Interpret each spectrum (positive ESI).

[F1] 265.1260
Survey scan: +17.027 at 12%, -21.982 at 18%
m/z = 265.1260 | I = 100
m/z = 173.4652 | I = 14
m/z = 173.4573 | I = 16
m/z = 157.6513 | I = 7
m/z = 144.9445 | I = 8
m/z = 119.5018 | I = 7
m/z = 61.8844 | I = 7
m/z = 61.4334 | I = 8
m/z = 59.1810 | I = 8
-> Best ion formula, uncertain: C10H18N4NaO3+. This scan alone may not settle the call. Elutes at 9.6 min. CE 35.

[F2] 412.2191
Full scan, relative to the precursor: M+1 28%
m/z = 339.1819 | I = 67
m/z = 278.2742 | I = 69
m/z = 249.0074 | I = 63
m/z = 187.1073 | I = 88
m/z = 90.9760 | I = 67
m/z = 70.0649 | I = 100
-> Best ion formula, uncertain: C18H30N5O6+. This scan alone may not settle the call. Elutes at 9.6 min. CE 35.

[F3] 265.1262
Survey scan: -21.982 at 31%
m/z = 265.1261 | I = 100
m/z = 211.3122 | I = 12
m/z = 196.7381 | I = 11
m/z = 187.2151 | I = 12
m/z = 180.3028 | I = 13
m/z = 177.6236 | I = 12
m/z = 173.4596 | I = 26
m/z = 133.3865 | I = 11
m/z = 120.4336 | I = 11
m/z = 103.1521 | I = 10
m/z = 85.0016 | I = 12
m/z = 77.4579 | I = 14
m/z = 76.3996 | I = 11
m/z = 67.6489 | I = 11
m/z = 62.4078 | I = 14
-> Best ion formula, uncertain: C10H18N4NaO3+. This scan alone may not settle the call. Much of the strong signal is not assigned to this ion. Elutes at 9.7 min. CE 35.

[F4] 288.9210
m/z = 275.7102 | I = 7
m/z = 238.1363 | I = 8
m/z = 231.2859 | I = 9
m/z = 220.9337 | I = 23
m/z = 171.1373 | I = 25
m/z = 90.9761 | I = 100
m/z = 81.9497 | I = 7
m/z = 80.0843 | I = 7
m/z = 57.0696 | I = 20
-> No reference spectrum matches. Formula: undetermined. Elutes at 9.7 min. CE 35.

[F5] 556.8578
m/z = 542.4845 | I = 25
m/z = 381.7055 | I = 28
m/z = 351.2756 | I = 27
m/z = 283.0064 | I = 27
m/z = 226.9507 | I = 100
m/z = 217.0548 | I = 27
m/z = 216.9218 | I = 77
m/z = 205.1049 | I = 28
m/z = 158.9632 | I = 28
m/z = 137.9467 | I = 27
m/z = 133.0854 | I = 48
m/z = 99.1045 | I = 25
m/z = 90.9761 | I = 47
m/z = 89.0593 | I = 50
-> Likely inorganic or metal-containing ion. This scan alone may not settle the call. Confidence 0.78. The spectrum may be mixed. Elutes at 9.7 min. CE 35.

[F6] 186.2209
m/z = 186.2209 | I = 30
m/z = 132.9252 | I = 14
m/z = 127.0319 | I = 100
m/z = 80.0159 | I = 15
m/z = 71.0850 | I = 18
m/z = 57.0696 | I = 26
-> Composition C12H28N+; not identified further. Much of the strong signal is not assigned to this ion. The spectrum may be mixed. Elutes at 9.7 min. CE 35.

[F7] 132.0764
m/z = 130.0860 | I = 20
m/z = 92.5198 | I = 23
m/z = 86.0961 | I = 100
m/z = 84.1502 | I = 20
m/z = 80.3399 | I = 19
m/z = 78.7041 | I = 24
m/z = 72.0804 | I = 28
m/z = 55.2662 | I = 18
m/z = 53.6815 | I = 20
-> Best ion formula, uncertain: C4H10N3O2+. Much of the strong signal is not assigned to this ion. The spectrum may be mixed. Elutes at 9.8 min. CE 35.

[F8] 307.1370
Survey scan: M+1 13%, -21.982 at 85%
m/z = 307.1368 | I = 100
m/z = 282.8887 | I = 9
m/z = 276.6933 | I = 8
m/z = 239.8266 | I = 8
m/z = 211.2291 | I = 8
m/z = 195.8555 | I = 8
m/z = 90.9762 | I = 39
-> Best ion formula, uncertain: C12H20N4NaO4+. This scan alone may not settle the call. Elutes at 9.8 min. CE 35.

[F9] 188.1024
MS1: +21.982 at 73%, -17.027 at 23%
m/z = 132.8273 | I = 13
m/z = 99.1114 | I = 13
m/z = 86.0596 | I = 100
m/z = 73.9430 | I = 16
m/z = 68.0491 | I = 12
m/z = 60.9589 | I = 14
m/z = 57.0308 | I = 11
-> Likely formula C7H13N3O3 ([M+H]+, ion C7H14N3O3+). Confidence 0.82. Elutes at 9.8 min. CE 35.
Peak assignments: m/z 86.0596 C4H8NO+; m/z 68.0491 C4H6N+

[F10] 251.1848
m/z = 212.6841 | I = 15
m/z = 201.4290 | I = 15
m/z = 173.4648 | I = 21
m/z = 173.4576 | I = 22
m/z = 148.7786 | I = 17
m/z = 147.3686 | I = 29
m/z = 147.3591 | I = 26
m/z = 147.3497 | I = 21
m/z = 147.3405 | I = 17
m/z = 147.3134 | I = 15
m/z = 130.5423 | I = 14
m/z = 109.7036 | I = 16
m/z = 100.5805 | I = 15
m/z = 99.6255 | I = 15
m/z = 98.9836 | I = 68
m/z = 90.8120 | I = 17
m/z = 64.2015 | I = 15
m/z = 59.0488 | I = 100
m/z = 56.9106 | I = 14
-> Best ion formula, uncertain: C12H27O5+. Much of the strong signal is not assigned to this ion. Elutes at 9.8 min. CE 35.

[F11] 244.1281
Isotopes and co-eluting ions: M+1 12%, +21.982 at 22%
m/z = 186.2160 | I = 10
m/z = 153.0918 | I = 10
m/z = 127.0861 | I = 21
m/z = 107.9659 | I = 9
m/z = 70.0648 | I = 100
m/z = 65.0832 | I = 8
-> Best ion formula, uncertain: C10H18N3O4+. Confidence 0.83. Elutes at 9.8 min. CE 35.
Peak assignments: m/z 127.0861 C6H11N2O+; m/z 70.0648 C4H8N+
Possible structures for C10H17N3O4 [M+H]+ (probability): Gly-Pro-Ala, CC(NC(=O)C1CCCN1C(=O)CN)C(=O)O, p=0.15; other, p=0.85

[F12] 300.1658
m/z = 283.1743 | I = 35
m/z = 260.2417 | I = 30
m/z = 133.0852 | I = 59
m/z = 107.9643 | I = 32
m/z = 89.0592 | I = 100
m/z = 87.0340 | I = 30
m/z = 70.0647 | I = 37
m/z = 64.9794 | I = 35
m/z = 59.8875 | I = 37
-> Composition C12H22N5O4+; not identified further. This scan alone may not settle the call. Much of the strong signal is not assigned to this ion. The spectrum may be mixed. Elutes at 9.9 min. CE 35.

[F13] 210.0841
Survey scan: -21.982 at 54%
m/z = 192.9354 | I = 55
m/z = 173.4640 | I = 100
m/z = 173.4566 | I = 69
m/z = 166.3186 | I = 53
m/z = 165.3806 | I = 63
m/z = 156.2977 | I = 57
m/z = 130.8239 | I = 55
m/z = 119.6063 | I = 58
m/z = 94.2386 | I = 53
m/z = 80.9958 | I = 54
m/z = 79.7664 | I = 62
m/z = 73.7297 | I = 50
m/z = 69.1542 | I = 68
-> Composition C7H13N3NaO3+; not identified further. Another ion of the same compound would help confirm this. Much of the strong signal is not assigned to this ion. Elutes at 9.9 min. CE 35.

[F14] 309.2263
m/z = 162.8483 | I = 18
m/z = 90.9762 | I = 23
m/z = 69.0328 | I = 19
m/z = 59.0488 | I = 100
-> [M+H]+ of C15H32O6; best candidate, uncertain: PPG (5), CC(O)COC(C)COC(C)COC(C)COC(C)CO. Confidence 0.59. Elutes at 9.9 min. CE 35.
Peak assignments: m/z 69.0328 C4H5O+; m/z 59.0488 C3H7O+
Possible structures for C15H32O6 [M+H]+ (probability): PPG (5), CC(O)COC(C)COC(C)COC(C)COC(C)CO, p=0.59; 1,2,3-Tris((1-ethoxy)ethoxy)propane, CCOC(C)OCC(COC(C)OCC)OC(C)OCC, p=0.03; other, p=0.38

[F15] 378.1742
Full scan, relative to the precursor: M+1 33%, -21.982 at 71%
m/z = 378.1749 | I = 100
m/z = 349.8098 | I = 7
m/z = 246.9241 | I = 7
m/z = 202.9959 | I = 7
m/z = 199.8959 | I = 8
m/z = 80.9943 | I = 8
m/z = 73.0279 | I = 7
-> Likely formula C15H25N5O5 ([M+Na]+, ion C15H25N5NaO5+). Another ion of the same compound would help confirm this. Confidence 0.77. Elutes at 10.0 min. CE 35.
Peak assignments: m/z 378.1749 precursor; m/z 80.9943 C2H2NaO2+; m/z 73.0279 C3H5O2+

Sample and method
Source: Homo sapiens
MS platform: Obitrap ID-X Tribrid
Decomposition stage: Skeletonised
Method: HILIC, positive ESI, metabolomics
Time: 219 days post-mortem
Clinical group: deceased body donor
Material: tibial bone
Data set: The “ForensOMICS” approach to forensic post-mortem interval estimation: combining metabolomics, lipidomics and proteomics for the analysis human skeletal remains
